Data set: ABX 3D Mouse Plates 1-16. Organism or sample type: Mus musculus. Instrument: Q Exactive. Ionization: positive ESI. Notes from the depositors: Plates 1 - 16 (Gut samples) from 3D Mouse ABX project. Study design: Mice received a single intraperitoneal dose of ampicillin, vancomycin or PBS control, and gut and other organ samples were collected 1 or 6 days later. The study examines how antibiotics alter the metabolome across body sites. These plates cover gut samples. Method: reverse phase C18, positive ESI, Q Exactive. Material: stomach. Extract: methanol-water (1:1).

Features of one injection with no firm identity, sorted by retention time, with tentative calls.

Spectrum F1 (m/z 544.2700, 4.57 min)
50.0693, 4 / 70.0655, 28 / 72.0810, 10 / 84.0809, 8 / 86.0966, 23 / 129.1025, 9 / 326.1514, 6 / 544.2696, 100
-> Best ion formula, uncertain: C28H43NNaO6S+. This ion alone may not settle the call. Estimated probability 0.75.
Peak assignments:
  70.0655 = C4H8N+
  72.0810 = C4H10N+
  84.0809 = C5H10N+
  86.0966 = C5H12N+
  544.2696 = precursor

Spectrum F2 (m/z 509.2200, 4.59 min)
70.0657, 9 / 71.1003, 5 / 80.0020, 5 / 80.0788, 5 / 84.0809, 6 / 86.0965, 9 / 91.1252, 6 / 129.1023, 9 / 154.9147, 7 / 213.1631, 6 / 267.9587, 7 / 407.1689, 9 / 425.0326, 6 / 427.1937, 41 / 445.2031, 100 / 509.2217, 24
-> Precursor loses CH2O2 + H2O to 445.2031. By mass alone: 129.1023 C6H13N2O+, 86.0965 C5H12N+, 84.0809 C5H10N+, 70.0657 C4H8N+. No confident formula. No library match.

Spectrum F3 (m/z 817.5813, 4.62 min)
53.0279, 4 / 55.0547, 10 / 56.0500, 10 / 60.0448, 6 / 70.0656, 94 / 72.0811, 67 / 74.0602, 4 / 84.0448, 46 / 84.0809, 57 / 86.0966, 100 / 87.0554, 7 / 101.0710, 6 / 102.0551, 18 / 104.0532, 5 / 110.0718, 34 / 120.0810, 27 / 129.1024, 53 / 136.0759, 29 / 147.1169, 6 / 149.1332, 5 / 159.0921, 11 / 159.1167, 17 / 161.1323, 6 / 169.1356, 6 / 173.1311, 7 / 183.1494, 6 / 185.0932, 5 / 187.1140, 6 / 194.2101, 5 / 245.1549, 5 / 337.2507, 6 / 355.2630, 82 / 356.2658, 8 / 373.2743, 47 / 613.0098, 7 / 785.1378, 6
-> By mass alone: 161.1323 C12H17+, 159.1167 C12H15+, 159.0921 C10H11N2+, 147.1169 C11H15+, 136.0759 C8H10NO+, 129.1024 C6H13N2O+, 120.0810 C8H10N+, 102.0551 C4H8NO2+, 101.0710 C4H9N2O+, 87.0554 C3H7N2O+, 86.0966 C5H12N+, 84.0809 C5H10N+, 84.0448 C4H6NO+, 72.0811 C4H10N+, 70.0656 C4H8N+, 60.0448 C2H6NO+, 56.0500 C3H6N+, 55.0547 C4H7+. No confident formula. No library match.

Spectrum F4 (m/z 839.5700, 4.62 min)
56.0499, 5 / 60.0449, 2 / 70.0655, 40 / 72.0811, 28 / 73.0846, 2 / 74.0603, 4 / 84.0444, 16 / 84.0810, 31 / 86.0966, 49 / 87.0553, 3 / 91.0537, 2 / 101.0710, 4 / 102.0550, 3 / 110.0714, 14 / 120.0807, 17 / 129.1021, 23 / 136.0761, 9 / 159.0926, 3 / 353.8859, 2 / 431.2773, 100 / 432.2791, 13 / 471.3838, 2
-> By mass alone: 136.0761 C8H10NO+, 120.0807 C8H10N+, 110.0714 C5H8N3+, 86.0966 C5H12N+, 84.0810 C5H10N+, 84.0444 C4H6NO+, 72.0811 C4H10N+, 70.0655 C4H8N+. No confident formula. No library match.

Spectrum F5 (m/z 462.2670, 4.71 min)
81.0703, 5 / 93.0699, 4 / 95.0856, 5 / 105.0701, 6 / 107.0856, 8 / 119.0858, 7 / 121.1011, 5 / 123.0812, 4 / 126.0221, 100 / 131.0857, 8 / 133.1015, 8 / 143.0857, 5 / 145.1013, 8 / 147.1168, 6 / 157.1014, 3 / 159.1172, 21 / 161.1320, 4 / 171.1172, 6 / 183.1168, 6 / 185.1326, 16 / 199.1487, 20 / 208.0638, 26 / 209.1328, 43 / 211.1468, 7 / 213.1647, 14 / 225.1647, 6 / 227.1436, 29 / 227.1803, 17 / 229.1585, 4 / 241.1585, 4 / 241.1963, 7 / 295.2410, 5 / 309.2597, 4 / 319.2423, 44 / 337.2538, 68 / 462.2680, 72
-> Best ion formula, uncertain: C26H40NO4S+. Estimated probability 0.64.
Peak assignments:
  81.0703 = C6H9+
  93.0699 = C7H9+
  95.0856 = C7H11+
  105.0701 = C8H9+
  107.0856 = C8H11+
  119.0858 = C9H11+
  121.1011 = C9H13+
  126.0221 = C2H8NO3S+
  131.0857 = C10H11+
  133.1015 = C10H13+
  143.0857 = C11H11+
  145.1013 = C11H13+
  147.1168 = C11H15+
  159.1172 = C12H15+
  161.1320 = C12H17+
  171.1172 = C13H15+
  183.1168 = C14H15+
  185.1326 = C14H17+
  199.1487 = C15H19+
  208.0638 = C7H14NO4S+
  209.1328 = C16H17+
  213.1647 = C16H21+
  225.1647 = C17H21+
  227.1436 = C16H19O+
  227.1803 = C17H23+
  229.1585 = C16H21O+
  241.1585 = C17H21O+
  241.1963 = C18H25+
  319.2423 = C24H31+
  337.2538 = C24H33O+
  462.2680 = precursor

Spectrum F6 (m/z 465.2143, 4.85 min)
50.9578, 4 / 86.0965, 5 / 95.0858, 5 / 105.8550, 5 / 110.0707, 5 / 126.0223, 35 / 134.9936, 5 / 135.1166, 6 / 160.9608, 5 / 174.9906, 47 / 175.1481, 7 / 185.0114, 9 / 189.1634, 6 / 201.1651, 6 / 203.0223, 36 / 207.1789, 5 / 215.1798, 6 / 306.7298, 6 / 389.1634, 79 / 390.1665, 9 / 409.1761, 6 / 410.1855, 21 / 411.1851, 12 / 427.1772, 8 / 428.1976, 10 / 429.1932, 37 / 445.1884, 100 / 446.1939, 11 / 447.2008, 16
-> Precursor loses 2 H2O to 429.1932. By mass alone: 135.1166 C10H15+, 110.0707 C5H8N3+, 86.0965 C5H12N+. No confident formula. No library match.

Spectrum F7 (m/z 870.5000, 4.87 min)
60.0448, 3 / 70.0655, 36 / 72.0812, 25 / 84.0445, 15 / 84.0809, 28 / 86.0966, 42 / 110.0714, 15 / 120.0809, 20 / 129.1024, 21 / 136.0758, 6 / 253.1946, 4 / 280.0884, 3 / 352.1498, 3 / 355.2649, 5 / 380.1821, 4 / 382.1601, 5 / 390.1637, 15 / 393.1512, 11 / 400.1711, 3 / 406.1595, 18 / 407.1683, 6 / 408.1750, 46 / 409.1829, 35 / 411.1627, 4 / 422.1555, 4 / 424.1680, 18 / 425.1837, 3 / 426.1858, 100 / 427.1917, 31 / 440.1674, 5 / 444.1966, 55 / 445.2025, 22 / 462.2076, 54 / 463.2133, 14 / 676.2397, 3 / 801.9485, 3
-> By mass alone: 136.0758 C8H10NO+, 129.1024 C6H13N2O+, 120.0809 C8H10N+, 110.0714 C5H8N3+, 86.0966 C5H12N+, 84.0809 C5H10N+, 84.0445 C4H6NO+, 72.0812 C4H10N+, 70.0655 C4H8N+. No confident formula. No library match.

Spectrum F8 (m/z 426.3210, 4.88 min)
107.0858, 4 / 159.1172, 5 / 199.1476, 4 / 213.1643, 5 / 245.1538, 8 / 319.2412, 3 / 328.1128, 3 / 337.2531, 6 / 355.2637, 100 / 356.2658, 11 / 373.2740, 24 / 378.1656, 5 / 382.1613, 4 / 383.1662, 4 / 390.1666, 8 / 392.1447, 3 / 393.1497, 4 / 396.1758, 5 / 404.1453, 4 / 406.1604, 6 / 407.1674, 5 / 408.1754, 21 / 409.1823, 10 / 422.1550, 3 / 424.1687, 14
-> Likely cholic acid, CC(CCC(=O)O)C1CCC2C3C(O)CC4CC(O)CCC4(C)C3CC(O)C12C or a close isomer (C24H40O5, [M+NH4]+). Estimated probability 0.84.
Ranked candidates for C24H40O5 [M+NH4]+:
  cholic acid, CC(CCC(=O)O)C1CCC2C3C(O)CC4CC(O)CCC4(C)C3CC(O)C12C: 37%
  6a,12a-Dihydroxylithocholic acid, CC(CCC(=O)O)C1CCC2C3CC(O)C4CC(O)CCC4(C)C3CC(O)C12C: 5%
  avicholic acid, CC(CCC(=O)O)C1C(O)CC2C3C(O)CC4CC(O)CCC4(C)C3CCC21C: 4%
  something else: 54%
Peak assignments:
  159.1172 = C12H15+
  213.1643 = C16H21+
  337.2531 = C24H33O+
  355.2637 = C24H35O2+
  373.2740 = C24H37O3+

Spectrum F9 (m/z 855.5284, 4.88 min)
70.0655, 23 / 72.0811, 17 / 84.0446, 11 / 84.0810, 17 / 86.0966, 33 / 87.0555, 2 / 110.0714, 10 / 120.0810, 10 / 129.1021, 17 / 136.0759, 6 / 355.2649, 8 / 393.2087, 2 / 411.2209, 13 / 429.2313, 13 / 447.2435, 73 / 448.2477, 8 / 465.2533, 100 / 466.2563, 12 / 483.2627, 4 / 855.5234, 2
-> By mass alone: 136.0759 C8H10NO+, 120.0810 C8H10N+, 110.0714 C5H8N3+, 86.0966 C5H12N+, 84.0810 C5H10N+, 84.0446 C4H6NO+, 72.0811 C4H10N+, 70.0655 C4H8N+. No confident formula. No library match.

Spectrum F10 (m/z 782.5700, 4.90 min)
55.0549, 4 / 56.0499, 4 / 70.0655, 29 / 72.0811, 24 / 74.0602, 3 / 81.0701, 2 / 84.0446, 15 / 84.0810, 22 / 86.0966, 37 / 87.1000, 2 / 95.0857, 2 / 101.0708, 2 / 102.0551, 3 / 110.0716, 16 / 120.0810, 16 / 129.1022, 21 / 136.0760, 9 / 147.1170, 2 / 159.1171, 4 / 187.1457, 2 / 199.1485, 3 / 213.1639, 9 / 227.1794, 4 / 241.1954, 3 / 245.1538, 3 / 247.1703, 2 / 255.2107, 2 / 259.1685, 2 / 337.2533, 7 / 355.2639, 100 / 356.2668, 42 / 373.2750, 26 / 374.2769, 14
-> By mass alone: 136.0760 C8H10NO+, 129.1022 C6H13N2O+, 120.0810 C8H10N+, 110.0716 C5H8N3+, 86.0966 C5H12N+, 84.0810 C5H10N+, 84.0446 C4H6NO+, 72.0811 C4H10N+, 70.0655 C4H8N+. No confident formula. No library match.

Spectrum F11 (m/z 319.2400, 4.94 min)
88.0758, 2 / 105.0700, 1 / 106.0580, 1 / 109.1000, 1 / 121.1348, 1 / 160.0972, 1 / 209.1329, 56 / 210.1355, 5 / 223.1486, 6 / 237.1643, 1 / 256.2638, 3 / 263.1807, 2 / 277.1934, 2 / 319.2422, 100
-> Best ion formula, uncertain: C24H31+. Estimated probability 0.69.
Peak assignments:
  209.1329 = C16H17+
  223.1486 = C17H19+
  263.1807 = C20H23+
  319.2422 = precursor

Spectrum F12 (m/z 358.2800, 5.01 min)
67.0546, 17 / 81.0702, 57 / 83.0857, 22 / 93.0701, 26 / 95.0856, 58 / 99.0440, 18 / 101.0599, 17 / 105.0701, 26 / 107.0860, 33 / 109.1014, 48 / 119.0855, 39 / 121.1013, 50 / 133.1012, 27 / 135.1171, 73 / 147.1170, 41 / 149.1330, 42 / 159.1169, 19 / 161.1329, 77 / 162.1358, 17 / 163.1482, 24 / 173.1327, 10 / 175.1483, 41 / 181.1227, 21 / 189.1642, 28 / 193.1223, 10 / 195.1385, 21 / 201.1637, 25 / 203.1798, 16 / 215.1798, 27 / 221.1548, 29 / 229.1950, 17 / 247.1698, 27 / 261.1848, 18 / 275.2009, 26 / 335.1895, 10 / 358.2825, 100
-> By mass alone: 149.1330 C11H17+, 147.1170 C11H15+, 135.1171 C10H15+, 133.1012 C10H13+, 121.1013 C9H13+, 119.0855 C9H11+, 109.1014 C8H13+, 107.0860 C8H11+, 105.0701 C8H9+, 101.0599 C5H9O2+, 99.0440 C5H7O2+, 95.0856 C7H11+, 93.0701 C7H9+, 83.0857 C6H11+, 81.0702 C6H9+, 67.0546 C5H7+. No confident formula. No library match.

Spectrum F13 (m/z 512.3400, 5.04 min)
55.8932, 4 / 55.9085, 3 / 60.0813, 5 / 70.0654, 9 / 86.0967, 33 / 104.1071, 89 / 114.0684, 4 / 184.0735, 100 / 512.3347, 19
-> By mass alone: 104.1071 C5H14NO+, 86.0967 C5H12N+, 70.0654 C4H8N+. Formula candidates: C28H50NO5S+ (score 0.47, explains 84%). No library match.

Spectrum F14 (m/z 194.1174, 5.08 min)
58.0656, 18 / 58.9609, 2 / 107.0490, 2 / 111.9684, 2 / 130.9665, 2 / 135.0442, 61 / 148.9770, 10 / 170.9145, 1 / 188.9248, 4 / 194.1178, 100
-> Ion formula C11H16NO2+; adduct and structure open. This scan alone may not settle the call. Estimated probability 0.97.
Ranked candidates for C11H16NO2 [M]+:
  (4-carboxyphenyl)methyl-trimethylazanium, C[N+](C)(C)Cc1ccc(C(=O)O)cc1: 47%
  something else: 53%
Peak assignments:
  58.0656 = C3H8N+
  135.0442 = C8H7O2+
  194.1178 = precursor

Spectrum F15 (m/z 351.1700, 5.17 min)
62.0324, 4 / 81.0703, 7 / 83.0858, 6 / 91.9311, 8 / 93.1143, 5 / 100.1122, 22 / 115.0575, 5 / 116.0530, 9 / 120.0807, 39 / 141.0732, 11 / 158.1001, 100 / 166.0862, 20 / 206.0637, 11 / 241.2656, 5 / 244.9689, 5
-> By mass alone: 120.0807 C8H10N+, 100.1122 C6H14N+, 83.0858 C6H11+, 81.0703 C6H9+. Formula candidates: C13H27N4O5S+ (score 0.26, explains 79%). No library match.

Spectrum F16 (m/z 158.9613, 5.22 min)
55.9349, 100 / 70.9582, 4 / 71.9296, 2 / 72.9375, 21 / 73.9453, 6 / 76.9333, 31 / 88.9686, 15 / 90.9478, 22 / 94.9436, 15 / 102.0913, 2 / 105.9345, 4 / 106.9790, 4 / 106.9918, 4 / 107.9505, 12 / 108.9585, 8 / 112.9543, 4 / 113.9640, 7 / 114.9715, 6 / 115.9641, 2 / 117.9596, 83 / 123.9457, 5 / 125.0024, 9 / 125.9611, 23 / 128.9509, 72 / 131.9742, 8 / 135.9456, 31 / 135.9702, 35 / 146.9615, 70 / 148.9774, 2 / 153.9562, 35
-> Likely inorganic or metal-containing ion. Estimated probability 0.80.
